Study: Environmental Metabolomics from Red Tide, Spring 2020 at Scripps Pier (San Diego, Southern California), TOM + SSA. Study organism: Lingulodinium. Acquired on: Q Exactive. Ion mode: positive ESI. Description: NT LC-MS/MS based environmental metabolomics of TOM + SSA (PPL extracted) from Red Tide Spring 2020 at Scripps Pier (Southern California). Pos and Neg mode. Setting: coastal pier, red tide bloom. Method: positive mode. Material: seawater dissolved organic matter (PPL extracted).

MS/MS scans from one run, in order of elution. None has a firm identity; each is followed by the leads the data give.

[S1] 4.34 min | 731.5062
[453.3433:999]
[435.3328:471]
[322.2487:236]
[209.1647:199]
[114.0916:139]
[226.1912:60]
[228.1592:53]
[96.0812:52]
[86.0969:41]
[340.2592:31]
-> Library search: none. No formula scored well. By mass alone: 114.0916 C6H12NO+, 96.0812 C6H10N+.

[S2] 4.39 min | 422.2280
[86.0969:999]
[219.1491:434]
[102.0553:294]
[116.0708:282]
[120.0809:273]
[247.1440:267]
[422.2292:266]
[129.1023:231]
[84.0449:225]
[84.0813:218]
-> Best ion formula, uncertain: C21H32N3O6+. (p = 0.50).
Peak formulas, by exact mass: 84.0449 C4H6NO+ | 84.0813 C5H10N+ | 86.0969 C5H12N+ | 102.0553 C4H8NO2+ | 116.0708 C5H10NO2+ | 129.1023 C6H13N2O+ | 219.1491 C13H19N2O+ | 247.1440 C14H19N2O2+ | 422.2292 precursor

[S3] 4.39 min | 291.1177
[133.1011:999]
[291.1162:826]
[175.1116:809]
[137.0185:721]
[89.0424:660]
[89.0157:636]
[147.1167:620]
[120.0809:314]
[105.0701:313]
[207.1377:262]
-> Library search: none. No formula scored well. By mass alone: 147.1167 C11H15+, 133.1011 C10H13+, 105.0701 C8H9+.

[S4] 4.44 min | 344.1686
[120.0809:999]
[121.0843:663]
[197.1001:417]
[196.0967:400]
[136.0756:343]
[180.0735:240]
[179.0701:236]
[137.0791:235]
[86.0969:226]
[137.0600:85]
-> Ion C19H23N2O4+, likely [M+H]+ of C19H22N2O4; structure open. Class: Carboxylic acids and derivatives. The selected precursor is its M+1 isotope peak. (p = 0.87)

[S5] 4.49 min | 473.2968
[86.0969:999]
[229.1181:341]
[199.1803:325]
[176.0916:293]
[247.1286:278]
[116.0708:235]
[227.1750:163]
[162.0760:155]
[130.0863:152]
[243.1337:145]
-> Ion C22H41N4O7+, likely [M+H]+ of C22H40N4O7; structure open. (p = 0.89).
Peak formulas, by exact mass: 86.0969 C5H12N+ | 116.0708 C5H10NO2+ | 130.0863 C6H12NO2+ | 162.0760 C6H12NO4+ | 176.0916 C7H14NO4+ | 199.1803 C11H23N2O+ | 227.1750 C12H23N2O2+ | 229.1181 C10H17N2O4+ | 243.1337 C11H19N2O4+ | 247.1286 C10H19N2O5+

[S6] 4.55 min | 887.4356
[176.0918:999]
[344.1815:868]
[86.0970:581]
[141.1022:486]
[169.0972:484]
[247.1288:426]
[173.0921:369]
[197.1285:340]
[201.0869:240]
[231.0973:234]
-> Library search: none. No formula scored well. By mass alone: 173.0921 C7H13N2O3+, 169.0972 C8H13N2O2+, 141.1022 C7H13N2O+, 86.0970 C5H12N+. Commonly read as 86.0970 (leucine or isoleucine immonium), though other structures fit.

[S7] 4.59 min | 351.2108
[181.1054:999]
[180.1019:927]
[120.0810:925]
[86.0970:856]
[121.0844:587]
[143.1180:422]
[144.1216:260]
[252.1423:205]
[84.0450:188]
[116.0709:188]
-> Best ion formula, uncertain: C18H28N3O4+. The selected precursor is its M+1 isotope peak. (p = 0.71)

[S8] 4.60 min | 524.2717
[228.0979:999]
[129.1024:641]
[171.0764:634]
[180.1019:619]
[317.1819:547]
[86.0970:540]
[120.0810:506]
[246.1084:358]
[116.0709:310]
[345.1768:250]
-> Best ion formula, uncertain: C24H38N5O8+. (p = 0.58).
Peak formulas, by exact mass: 86.0970 C5H12N+ | 116.0709 C5H10NO2+ | 129.1024 C6H13N2O+ | 171.0764 C7H11N2O3+ | 180.1019 C10H14NO2+ | 228.0979 C9H14N3O4+ | 246.1084 C9H16N3O5+ | 317.1819 C13H25N4O5+ | 345.1768 C14H25N4O6+

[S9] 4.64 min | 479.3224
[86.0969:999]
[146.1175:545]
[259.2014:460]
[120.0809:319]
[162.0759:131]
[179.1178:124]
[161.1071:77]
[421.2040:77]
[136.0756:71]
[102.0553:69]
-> Best ion formula, uncertain: C25H43N4O5+. (p = 0.63).
Peak formulas, by exact mass: 86.0969 C5H12N+ | 102.0553 C4H8NO2+ | 136.0756 C8H10NO+ | 146.1175 C7H16NO2+ | 161.1071 C10H13N2+ | 162.0759 C6H12NO4+ | 179.1178 C10H15N2O+ | 259.2014 C13H27N2O3+

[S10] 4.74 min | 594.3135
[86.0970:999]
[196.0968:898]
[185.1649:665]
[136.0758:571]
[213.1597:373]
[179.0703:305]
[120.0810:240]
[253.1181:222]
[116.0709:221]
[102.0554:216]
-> Ion C28H44N5O9+, likely [M+H]+ of C28H43N5O9; structure open. (p = 0.85).
Peak formulas, by exact mass: 86.0970 C5H12N+ | 102.0554 C4H8NO2+ | 116.0709 C5H10NO2+ | 136.0758 C8H10NO+ | 179.0703 C10H11O3+ | 185.1649 C10H21N2O+ | 196.0968 C10H14NO3+ | 213.1597 C11H21N2O2+ | 253.1181 C12H17N2O4+

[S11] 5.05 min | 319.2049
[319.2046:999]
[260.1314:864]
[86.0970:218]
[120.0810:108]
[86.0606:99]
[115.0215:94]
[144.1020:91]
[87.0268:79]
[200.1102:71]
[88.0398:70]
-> Best ion formula, uncertain: C15H31N2O3S+. (p = 0.77).
Peak formulas, by exact mass: 86.0606 C4H8NO+ | 86.0970 C5H12N+ | 87.0268 C4H7S+ | 88.0398 C3H6NO2+ | 115.0215 C5H7OS+ | 144.1020 C7H14NO2+ | 200.1102 C10H18NOS+ | 260.1314 C12H22NO3S+ (C3H9N lost) | 319.2046 precursor

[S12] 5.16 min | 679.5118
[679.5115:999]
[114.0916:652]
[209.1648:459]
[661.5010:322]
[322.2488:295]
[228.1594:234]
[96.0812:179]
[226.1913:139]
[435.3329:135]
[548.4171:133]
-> Best ion formula, uncertain: C36H67N6O6+. (p = 0.68).
Peak formulas, by exact mass: 96.0812 C6H10N+ | 114.0916 C6H12NO+ | 209.1648 C12H21N2O+ | 226.1913 C12H24N3O+ | 228.1594 C12H22NO3+ | 322.2488 C18H32N3O2+ | 435.3329 C24H43N4O3+ | 548.4171 C30H54N5O4+ | 661.5010 C36H65N6O5+ (H2O lost) | 679.5115 precursor

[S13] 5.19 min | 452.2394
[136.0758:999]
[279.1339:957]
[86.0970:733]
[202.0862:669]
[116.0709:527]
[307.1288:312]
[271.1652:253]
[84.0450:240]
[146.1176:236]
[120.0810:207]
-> Ion C22H34N3O7+, likely [M+H]+ of C22H33N3O7; structure open. (p = 0.81).
Peak formulas, by exact mass: 84.0450 C4H6NO+ | 86.0970 C5H12N+ | 116.0709 C5H10NO2+ | 136.0758 C8H10NO+ | 146.1176 C7H16NO2+ | 202.0862 C12H12NO2+ | 271.1652 C13H23N2O4+ | 279.1339 C14H19N2O4+ | 307.1288 C15H19N2O5+

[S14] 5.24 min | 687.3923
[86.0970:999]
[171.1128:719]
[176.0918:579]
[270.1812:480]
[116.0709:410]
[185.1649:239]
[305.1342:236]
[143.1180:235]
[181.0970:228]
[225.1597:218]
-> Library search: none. Candidate ion formulas, none certain: C31H55N6O11+ (score 0.21, explains 100%). By mass alone: 171.1128 C8H15N2O2+, 143.1180 C7H15N2O+, 116.0709 C5H10NO2+, 86.0970 C5H12N+. Commonly read as 86.0970 (leucine or isoleucine immonium), though other structures fit.

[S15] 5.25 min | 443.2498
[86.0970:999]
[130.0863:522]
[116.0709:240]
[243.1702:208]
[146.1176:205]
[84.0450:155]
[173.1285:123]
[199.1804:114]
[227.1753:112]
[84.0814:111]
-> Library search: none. Candidate ion formulas, none certain: C20H35N4O7+ (score 0.31, explains 100%). By mass alone: 173.1285 C8H17N2O2+, 146.1176 C7H16NO2+, 130.0863 C6H12NO2+, 116.0709 C5H10NO2+, 86.0970 C5H12N+, 84.0814 C5H10N+, 84.0450 C4H6NO+. Commonly read as 86.0970 (leucine or isoleucine immonium), 84.0450 (glutamate or glutamine fragment), though other structures fit.
